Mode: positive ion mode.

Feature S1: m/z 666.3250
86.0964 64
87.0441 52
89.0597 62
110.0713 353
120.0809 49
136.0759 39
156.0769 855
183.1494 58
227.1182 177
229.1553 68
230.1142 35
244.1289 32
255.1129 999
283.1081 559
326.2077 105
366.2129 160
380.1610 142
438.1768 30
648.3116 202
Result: Mass differences fit H2O to 648.3116. Candidate ion formulas, none certain: C32H48N3O12+ (100% of fragment height). Top candidate: [M+H]+ of C32H47N3O12. If C32H48N3O12+: fragment formulas: 648.3116 C32H46N3O11+, 366.2129 C16H32NO8+, 326.2077 C16H28N3O4+, 283.1081 C16H15N2O3+, 255.1129 C15H15N2O2+, 229.1553 C11H21N2O3+, 227.1182 C14H15N2O+, 183.1494 C10H19N2O+, 156.0769 C6H10N3O2+, 120.0809 C8H10N+, 110.0713 C5H8N3+, 89.0597 C4H9O2+, 87.0441 C4H7O2+, 86.0964 C5H12N+. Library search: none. Retention 306 s.

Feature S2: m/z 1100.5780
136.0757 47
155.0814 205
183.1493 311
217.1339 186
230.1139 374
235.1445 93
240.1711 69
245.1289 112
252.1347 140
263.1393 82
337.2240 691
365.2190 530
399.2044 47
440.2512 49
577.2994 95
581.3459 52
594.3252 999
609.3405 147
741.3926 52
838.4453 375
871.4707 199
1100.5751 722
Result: The ion is C55H78N11O13+. Confidence 0.98. Retention 306 s.
Peak formulas, by exact mass: 1100.5751 C55H78N11O13+ (precursor); 337.2240 C17H29N4O3+; 263.1393 C14H19N2O3+; 252.1347 C12H18N3O3+; 245.1289 C14H17N2O2+; 240.1711 C12H22N3O2+; 235.1445 C13H19N2O2+; 230.1139 C9H16N3O4+; 217.1339 C13H17N2O+; 183.1493 C10H19N2O+; 155.0814 C7H11N2O2+; 136.0757 C8H10NO+

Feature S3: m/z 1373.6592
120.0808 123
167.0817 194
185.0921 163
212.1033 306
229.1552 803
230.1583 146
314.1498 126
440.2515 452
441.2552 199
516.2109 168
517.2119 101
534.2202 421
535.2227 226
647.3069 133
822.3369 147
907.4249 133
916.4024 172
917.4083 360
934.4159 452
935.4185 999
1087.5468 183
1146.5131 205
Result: Low-mass fragments fit 167.0817 C8H11N2O2+, 120.0808 C8H10N+. No formula scored well. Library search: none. Retention 307 s.

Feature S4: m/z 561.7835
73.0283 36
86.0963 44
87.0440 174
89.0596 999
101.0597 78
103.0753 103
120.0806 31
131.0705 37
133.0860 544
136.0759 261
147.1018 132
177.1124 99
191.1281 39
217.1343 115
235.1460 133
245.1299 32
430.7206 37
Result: Low-mass fragments fit 147.1018 C7H15O3+, 136.0759 C8H10NO+, 103.0753 C5H11O2+, 101.0597 C5H9O2+, 89.0596 C4H9O2+, 87.0440 C4H7O2+. No formula scored well. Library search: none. Retention 308 s.

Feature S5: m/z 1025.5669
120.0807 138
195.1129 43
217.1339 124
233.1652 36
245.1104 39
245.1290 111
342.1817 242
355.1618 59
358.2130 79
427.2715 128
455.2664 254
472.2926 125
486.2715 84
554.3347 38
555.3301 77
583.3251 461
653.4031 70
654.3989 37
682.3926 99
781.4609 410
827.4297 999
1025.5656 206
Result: Tentative composition C50H77N10O13+. Confidence 0.55. Retention 308 s.
Peak formulas, by exact mass: 1025.5656 C50H77N10O13+ (precursor); 427.2715 C24H35N4O3+; 358.2130 C20H28N3O3+; 342.1817 C19H24N3O3+; 245.1290 C14H17N2O2+; 217.1339 C13H17N2O+; 195.1129 C10H15N2O2+; 120.0807 C8H10N+

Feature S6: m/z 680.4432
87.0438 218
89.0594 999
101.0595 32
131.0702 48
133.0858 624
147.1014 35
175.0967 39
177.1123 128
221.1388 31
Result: [M+NH4]+ of C30H62O15; a weak lead is OCCOCCOCCOCCOCCOCCOCCCCOCCOCCOCCOCCOCCOCCOCCO or something close to it. Confidence 0.52. Retention 309 s.
Chance of each structure for C30H62O15 [M+NH4]+: CCOCCOCCOCCOCCOCCOCCOCCOCCOCCOCCOCCOCCOCCOCCO 0.30; OCCOCCOCCOCCOCCOCCOCCCCOCCOCCOCCOCCOCCOCCOCCO 0.17; none of these 0.53
Peak formulas, by exact mass: 177.1123 C8H17O4+; 131.0702 C6H11O3+; 89.0594 C4H9O2+; 87.0438 C4H7O2+

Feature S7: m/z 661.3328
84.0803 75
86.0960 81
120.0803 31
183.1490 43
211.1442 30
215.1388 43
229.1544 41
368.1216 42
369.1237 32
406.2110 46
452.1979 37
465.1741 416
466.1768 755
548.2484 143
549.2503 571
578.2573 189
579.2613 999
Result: The ion is C33H46N6NaO7+. Another ion of the same compound would help confirm this. Retention 309 s.

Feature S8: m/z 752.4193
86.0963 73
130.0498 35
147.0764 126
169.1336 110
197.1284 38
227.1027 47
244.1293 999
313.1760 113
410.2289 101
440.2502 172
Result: Low-mass fragments fit 169.1336 C9H17N2O+, 147.0764 C5H11N2O3+, 86.0963 C5H12N+. Candidate ion formulas, none certain: C34H62N3O15+ (100% of fragment height). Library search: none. Retention 309 s.

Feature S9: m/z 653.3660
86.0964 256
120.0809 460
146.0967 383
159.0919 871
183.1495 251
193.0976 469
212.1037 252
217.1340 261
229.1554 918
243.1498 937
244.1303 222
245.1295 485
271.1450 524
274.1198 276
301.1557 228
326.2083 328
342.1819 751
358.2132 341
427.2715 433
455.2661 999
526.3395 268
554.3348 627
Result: Low-mass fragments fit 159.0919 C10H11N2+, 146.0967 C10H12N+, 120.0809 C8H10N+, 86.0964 C5H12N+. Candidate ion formulas, none certain: C33H53N2O11+ (100% of fragment height). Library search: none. Retention 310 s.

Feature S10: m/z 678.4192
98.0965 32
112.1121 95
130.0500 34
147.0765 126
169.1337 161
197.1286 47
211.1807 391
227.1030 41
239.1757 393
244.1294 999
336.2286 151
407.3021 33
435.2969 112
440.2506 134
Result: Tentative composition C33H56N7O8+. Confidence 0.56. Retention 310 s.
Peak formulas, by exact mass: 440.2506 C20H34N5O6+; 336.2286 C18H30N3O3+; 244.1294 C10H18N3O4+; 239.1757 C13H23N2O2+; 227.1030 C10H15N2O4+; 211.1807 C12H23N2O+; 197.1286 C10H17N2O2+; 169.1337 C9H17N2O+; 147.0765 C5H11N2O3+; 112.1121 C7H14N+

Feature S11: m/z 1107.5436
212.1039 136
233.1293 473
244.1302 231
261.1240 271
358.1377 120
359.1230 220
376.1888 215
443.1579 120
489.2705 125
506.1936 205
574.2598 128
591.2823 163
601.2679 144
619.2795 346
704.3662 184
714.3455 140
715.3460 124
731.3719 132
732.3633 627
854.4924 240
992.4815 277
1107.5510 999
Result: No formula scored well. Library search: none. Retention 310 s.

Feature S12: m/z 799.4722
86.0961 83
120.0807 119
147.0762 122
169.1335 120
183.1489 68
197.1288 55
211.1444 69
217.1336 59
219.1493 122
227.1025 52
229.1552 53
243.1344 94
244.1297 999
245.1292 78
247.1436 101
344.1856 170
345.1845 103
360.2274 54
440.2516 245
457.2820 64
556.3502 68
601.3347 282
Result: Likely formula C40H62N8O9 ([M+H]+, ion C40H63N8O9+). This scan alone may not settle the call. Confidence 0.75. Retention 311 s.
Peak formulas, by exact mass: 601.3347 C30H45N6O7+; 440.2516 C20H34N5O6+; 360.2274 C20H30N3O3+; 344.1856 C20H26NO4+; 247.1436 C14H19N2O2+; 245.1292 C14H17N2O2+; 243.1344 C11H19N2O4+; 229.1552 C11H21N2O3+; 227.1025 C10H15N2O4+; 219.1493 C13H19N2O+; 217.1336 C13H17N2O+; 211.1444 C11H19N2O2+; 197.1288 C10H17N2O2+; 183.1489 C10H19N2O+; 169.1335 C9H17N2O+; 147.0762 C5H11N2O3+; 120.0807 C8H10N+; 86.0961 C5H12N+

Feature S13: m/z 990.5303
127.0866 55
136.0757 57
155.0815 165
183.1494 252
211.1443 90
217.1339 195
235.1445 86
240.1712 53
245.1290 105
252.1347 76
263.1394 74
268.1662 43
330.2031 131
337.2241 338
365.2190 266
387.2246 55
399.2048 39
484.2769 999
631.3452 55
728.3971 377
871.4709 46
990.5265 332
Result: Likely formula C50H71N9O12 ([M+H]+, ion C50H72N9O12+). Confidence 0.81. Retention 312 s.
Peak formulas, by exact mass: 990.5265 C50H72N9O12+ (precursor); 871.4709 C46H63N8O9+; 337.2241 C17H29N4O3+; 268.1662 C13H22N3O3+; 263.1394 C14H19N2O3+; 252.1347 C12H18N3O3+; 245.1290 C14H17N2O2+; 240.1712 C12H22N3O2+; 235.1445 C13H19N2O2+; 217.1339 C13H17N2O+; 211.1443 C11H19N2O2+; 183.1494 C10H19N2O+; 155.0815 C7H11N2O2+; 136.0757 C8H10NO+; 127.0866 C6H11N2O+

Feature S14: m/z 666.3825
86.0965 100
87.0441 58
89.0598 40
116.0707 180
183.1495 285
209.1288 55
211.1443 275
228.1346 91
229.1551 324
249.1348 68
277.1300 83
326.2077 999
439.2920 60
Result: Likely formula C31H51N7O9 ([M+H]+, ion C31H52N7O9+). Confidence 0.84. Retention 312 s.
Peak formulas, by exact mass: 277.1300 C13H17N4O3+; 249.1348 C12H17N4O2+; 229.1551 C11H21N2O3+; 228.1346 C10H18N3O3+; 211.1443 C11H19N2O2+; 209.1288 C11H17N2O2+; 183.1495 C10H19N2O+; 116.0707 C5H10NO2+; 87.0441 C4H7O2+; 86.0965 C5H12N+

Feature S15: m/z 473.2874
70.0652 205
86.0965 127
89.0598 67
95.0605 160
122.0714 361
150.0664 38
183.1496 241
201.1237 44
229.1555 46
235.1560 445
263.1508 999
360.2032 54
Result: Low-mass fragments fit 122.0714 C6H8N3+, 95.0605 C5H7N2+, 89.0598 C4H9O2+, 86.0965 C5H12N+, 70.0652 C4H8N+. No formula scored well. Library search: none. Retention 312 s.

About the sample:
Species: Escherichia coli
MS platform: Orbitrap ID-X
Sample metadata: method: Orbitrap ID-X LC-MS/MS; extract: XAD resin
Project: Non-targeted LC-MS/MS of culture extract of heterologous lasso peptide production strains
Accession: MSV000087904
